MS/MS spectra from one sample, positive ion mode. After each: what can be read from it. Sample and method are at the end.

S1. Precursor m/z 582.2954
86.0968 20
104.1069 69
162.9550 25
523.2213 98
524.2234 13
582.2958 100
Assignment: Mass differences fit C3H9N to 523.2213. Likely formula C28H50NO7P ([M+K]+, ion C28H50KNO7P+). Retention time: 11.1 min.

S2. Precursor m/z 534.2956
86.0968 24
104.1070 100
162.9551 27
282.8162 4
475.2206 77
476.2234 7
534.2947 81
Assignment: Mass differences fit C3H9N to 475.2206. Assigned ions: 475.2206 C21H41KO7P+, 104.1070 C5H14NO+. Likely the lipid LPC 16:0 (C24H50NO7P, [M+K]+). Retention time: 11.2 min.

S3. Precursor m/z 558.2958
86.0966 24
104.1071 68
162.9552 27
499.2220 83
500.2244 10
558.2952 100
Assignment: Mass differences fit C3H9N to 499.2220. Likely the lipid LPC 18:2 (C26H50NO7P, [M+K]+). Retention time: 11.4 min.

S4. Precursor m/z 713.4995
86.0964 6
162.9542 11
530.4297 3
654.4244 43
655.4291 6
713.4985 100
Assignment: Mass differences fit C3H9N to 654.4244. Low-mass fragments fit 86.0964 C5H12N+. Retention time: 11.4 min.

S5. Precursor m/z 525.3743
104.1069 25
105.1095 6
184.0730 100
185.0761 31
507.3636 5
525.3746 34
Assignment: Composition C26H55NO7P+; not identified further. Class: Glycerophospholipids. What was isolated is the M+1 isotope of that ion. Retention time: 11.4 min.

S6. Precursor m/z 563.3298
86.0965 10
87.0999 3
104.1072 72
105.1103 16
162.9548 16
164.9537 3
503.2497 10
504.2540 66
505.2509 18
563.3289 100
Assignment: Low-mass fragments fit 104.1072 C5H14NO+, 86.0965 C5H12N+. Retention time: 11.5 min.

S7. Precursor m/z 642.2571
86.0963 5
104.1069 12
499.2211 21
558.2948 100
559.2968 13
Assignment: Low-mass fragments fit 104.1069 C5H14NO+, 86.0963 C5H12N+. Retention time: 11.7 min.

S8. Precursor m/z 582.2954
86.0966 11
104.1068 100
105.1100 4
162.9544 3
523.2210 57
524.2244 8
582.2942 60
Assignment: Mass differences fit C3H9N to 523.2210. A weak lead: LPC 20:4, C28H50NO7P, [M+K]+. Retention time: 11.7 min.

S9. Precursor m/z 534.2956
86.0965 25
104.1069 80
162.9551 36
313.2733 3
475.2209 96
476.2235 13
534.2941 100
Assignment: Mass differences fit C3H9N to 475.2209. Fragment formulas: 475.2209 C21H41KO7P+, 162.9551 C2H5KO4P+, 104.1069 C5H14NO+, 86.0965 C5H12N+. A weak lead: LPC 16:0, C24H50NO7P, [M+K]+. Retention time: 11.7 min.

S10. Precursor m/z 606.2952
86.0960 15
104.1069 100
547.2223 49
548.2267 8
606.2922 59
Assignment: Mass differences fit C3H9N to 547.2223. A weak lead: LPC 22:6, C30H50NO7P, [M+K]+. Another ion of the same compound would help confirm this. Retention time: 11.8 min.

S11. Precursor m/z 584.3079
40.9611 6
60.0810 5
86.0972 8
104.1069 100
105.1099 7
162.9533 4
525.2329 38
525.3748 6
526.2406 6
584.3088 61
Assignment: Mass differences fit C3H9N to 525.2329. A weak lead: LPC 20:3, C28H52NO7P, [M+K]+. Another ion of the same compound would help confirm this. Retention time: 11.8 min.

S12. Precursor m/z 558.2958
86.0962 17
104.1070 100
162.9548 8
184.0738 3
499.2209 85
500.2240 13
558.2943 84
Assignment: Mass differences fit C3H9N to 499.2209. A weak lead: LPC 18:2, C26H50NO7P, [M+K]+. Retention time: 12.0 min.

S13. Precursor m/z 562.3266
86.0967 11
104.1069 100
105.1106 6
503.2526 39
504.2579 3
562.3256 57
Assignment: Mass differences fit C3H9N to 503.2526. Likely the lipid LPC 18:0 (C26H54NO7P, [M+K]+). Retention time: 12.1 min.

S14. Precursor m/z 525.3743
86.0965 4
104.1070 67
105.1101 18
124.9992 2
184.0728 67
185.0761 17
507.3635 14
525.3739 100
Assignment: Mass differences fit H2O to 507.3635. Composition C26H55NO7P+; not identified further. Class: Glycerophospholipids. What was isolated is the M+1 isotope of that ion. Retention time: 12.1 min.

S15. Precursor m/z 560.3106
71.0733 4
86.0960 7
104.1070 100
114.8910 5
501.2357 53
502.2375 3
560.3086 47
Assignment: Mass differences fit C3H9N to 501.2357. Likely the lipid LPC 18:1 (C26H52NO7P, [M+K]+). Retention time: 12.2 min.

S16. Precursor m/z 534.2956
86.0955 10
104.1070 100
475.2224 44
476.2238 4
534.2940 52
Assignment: Mass differences fit C3H9N to 475.2224. Peaks explained: 475.2224 C21H41KO7P+, 104.1070 C5H14NO+, 86.0955 C5H12N+. Likely the lipid LPC 16:0 (C24H50NO7P, [M+K]+). Retention time: 12.3 min.

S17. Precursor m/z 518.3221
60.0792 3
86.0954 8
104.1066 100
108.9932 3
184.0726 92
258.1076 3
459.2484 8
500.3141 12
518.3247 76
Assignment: Mass differences fit H2O to 500.3141. Likely formula C26H48NO7P ([M+H]+, ion C26H49NO7P+). Retention time: 12.4 min.

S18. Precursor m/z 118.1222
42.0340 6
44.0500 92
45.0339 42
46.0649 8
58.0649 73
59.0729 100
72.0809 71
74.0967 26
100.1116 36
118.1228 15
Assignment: Mass differences fit H2O to 100.1116, C2H6O to 72.0809. Main product ions: 72.0809 C4H10N+, 58.0649 C3H8N+, 45.0339 C2H5O+, 44.0500 C2H6N+. Likely N,N-Diethylethanolamine, CCN(CC)CCO (C6H15NO, [M+H]+). Class: Organonitrogen compounds. Retention time: 12.5 min.
Chance of each structure for C6H15NO [M+H]+: 80% N,N-Diethylethanolamine, CCN(CC)CCO; 20% not listed

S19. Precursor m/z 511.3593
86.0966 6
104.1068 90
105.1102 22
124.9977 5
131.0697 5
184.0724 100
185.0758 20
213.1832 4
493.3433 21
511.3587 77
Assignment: Low-mass fragments fit 104.1068 C5H14NO+, 86.0966 C5H12N+. Retention time: 12.5 min.

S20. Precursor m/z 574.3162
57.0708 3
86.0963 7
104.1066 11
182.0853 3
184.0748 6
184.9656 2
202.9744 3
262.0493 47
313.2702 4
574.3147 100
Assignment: Low-mass fragments fit 104.1066 C5H14NO+, 86.0963 C5H12N+, 57.0708 C4H9+. Retention time: 12.6 min.

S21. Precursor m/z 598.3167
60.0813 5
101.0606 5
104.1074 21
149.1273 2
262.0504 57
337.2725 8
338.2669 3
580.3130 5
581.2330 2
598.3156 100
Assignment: Best ion formula, uncertain: C26H44N7O9+. The call may need more than this one scan. Retention time: 12.7 min.

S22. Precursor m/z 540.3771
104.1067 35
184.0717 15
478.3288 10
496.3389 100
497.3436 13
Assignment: Low-mass fragments fit 104.1067 C5H14NO+. Tentative formulas, best first: C32H50N3O4+ (score 0.13, explains 80%). Retention time: 12.8 min.

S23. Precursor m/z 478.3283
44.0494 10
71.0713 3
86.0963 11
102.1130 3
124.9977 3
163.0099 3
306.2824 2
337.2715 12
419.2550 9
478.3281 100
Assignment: Mass differences fit C3H9N to 419.2550. Composition C24H49NO6P+; not identified further. Class: Glycerophospholipids. Retention time: 12.8 min.

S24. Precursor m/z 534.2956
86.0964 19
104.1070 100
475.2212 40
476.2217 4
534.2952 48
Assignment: Mass differences fit C3H9N to 475.2212. Likely the lipid LPC 16:0 (C24H50NO7P, [M+K]+). Retention time: 12.9 min.

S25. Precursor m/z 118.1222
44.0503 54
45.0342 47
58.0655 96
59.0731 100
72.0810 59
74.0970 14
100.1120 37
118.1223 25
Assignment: Mass differences fit H2O to 100.1120, C2H6O to 72.0810. Likely N,N-Diethylethanolamine, CCN(CC)CCO (C6H15NO, [M+H]+). Class: Organonitrogen compounds. Retention time: 13.0 min.
Chance of each structure for C6H15NO [M+H]+: 80% N,N-Diethylethanolamine, CCN(CC)CCO; 20% not listed

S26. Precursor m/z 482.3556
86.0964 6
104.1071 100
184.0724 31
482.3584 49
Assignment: Likely the lipid LPC O-16:0 (C24H52NO6P, [M+H]+). Retention time: 13.2 min.

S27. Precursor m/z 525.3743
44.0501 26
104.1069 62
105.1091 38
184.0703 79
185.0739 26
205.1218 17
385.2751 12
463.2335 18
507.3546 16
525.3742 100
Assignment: Best ion formula, uncertain: C26H55NO7P+. What was isolated is the M+1 isotope of that ion. Retention time: 13.3 min.

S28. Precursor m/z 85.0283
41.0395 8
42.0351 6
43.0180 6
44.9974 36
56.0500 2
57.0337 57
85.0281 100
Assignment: Mass differences fit CO to 57.0337, CO2 to 41.0395. Best ion formula, uncertain: C4H5O2+. Possibly formed in the source. Retention time: 13.3 min.

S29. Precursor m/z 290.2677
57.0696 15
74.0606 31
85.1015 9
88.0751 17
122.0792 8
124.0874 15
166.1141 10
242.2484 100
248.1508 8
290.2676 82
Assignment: Best ion formula, uncertain: C16H36NO3+. Retention time: 13.4 min.
Chance of each structure for C16H36NO3 [M]+: 30% dodecyl-hydroxy-bis(2-hydroxyethyl)azanium, CCCCCCCCCCCC[N+](O)(CCO)CCO; 7% CCCCCCCCCCCC[N+](CO)(CO)CCO (in silico); 63% not listed

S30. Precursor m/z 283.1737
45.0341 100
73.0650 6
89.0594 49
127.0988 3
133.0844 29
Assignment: [M+H]+ of C12H26O7; best candidate, uncertain: Hexaethylene glycol, OCCOCCOCCOCCOCCOCCO. Class: Organooxygen compounds. Retention time: 13.5 min.
Chance of each structure for C12H26O7 [M+H]+: 69% Hexaethylene glycol, OCCOCCOCCOCCOCCOCCO; 31% not listed

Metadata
Sample origin: Homo sapiens
Mass spectrometer: 6545 Q-TOF LC/MS
Dose: 12 uL injection
Project: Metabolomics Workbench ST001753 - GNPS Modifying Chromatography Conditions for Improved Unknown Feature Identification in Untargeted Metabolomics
Tags: GNPS
